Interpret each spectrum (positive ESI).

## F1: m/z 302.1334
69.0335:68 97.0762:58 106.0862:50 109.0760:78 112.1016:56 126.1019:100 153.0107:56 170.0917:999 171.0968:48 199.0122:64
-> Ion formula probably C12H20N3O6+. Confidence 0.63. Retention time: 48.5 min.
Annotated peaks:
- 69.0335 = C4H5O+
- 97.0762 = C5H9N2+
- 106.0862 = C4H12NO2+ loss of C8H8N2O4
- 109.0760 = C6H9N2+ loss of C6H11NO6
- 126.1019 = C6H12N3+ loss of C6H8O6
- 170.0917 = C7H12N3O2+ loss of C5H8O4

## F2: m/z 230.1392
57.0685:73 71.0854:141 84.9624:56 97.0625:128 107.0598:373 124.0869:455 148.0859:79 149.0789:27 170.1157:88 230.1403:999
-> Ion formula C12H16N5+; adduct and structure open. Likely class: Diazines. This scan alone may not settle the call. Confidence 0.92. Retention time: 48.1 min.
Annotated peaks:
- 71.0854 = C5H11+ loss of C7H5N5
- 107.0598 = C6H7N2+ loss of C6H9N3
- 124.0869 = C6H10N3+ loss of C6H6N2
- 148.0859 = C8H10N3+ loss of C4H6N2
- 230.1403 = precursor

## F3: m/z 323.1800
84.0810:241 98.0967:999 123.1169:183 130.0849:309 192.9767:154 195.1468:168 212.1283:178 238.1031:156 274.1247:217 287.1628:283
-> Low-mass fragments fit 123.1169 C9H15+, 98.0967 C6H12N+, 84.0810 C5H10N+. No confident formula. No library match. Retention time: 48.4 min.

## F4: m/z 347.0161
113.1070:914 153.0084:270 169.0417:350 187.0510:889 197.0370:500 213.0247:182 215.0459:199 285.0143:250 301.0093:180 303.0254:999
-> Mass differences fit CO2 to 303.0254, CH2O2 to 301.0093. Low-mass fragments fit 113.1070 C6H13N2+. No confident formula. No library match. Retention time: 48.4 min.

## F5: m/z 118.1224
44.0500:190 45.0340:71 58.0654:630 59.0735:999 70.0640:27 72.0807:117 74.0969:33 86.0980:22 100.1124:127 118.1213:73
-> Likely N,N-Diethylethanolamine, CCN(CC)CCO (C6H15NO, [M+H]+). Likely class: Organonitrogen compounds. Confidence 0.80. Retention time: 48.1 min.
Annotated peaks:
- 44.0500 = C2H6N+ loss of C4H10O
- 45.0340 = C2H5O+ loss of C4H11N
- 58.0654 = C3H8N+ loss of C3H8O
- 72.0807 = C4H10N+ loss of C2H6O
- 100.1124 = C6H14N+ loss of H2O
- 118.1213 = precursor
Possible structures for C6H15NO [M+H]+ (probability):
- N,N-Diethylethanolamine, CCN(CC)CCO: 0.80
- something else: 0.20

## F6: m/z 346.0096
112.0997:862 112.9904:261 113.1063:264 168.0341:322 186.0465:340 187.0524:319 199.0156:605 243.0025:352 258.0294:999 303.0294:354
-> Low-mass fragments fit 113.1063 C6H13N2+. No confident formula. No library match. Retention time: 48.3 min.

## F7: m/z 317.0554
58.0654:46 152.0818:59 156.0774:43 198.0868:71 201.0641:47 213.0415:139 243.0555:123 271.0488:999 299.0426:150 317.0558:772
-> Mass differences fit CH2O2 to 271.0488, C2H2O3 to 243.0555. Ranked ion formulas (unconfirmed): C10H13N4O6S+ 0.16. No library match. Retention time: 48.3 min.

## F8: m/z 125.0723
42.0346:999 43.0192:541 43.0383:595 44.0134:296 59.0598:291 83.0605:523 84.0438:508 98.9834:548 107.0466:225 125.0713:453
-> Low-mass fragments fit 84.0438 C4H6NO+, 83.0605 C4H7N2+, 59.0598 C2H7N2+, 42.0346 C2H4N+. No confident formula. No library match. Retention time: 48.3 min.

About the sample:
Species: Homo sapiens
Instrument: 6545 Q-TOF LC/MS
Dose: 20 uL injection
Project: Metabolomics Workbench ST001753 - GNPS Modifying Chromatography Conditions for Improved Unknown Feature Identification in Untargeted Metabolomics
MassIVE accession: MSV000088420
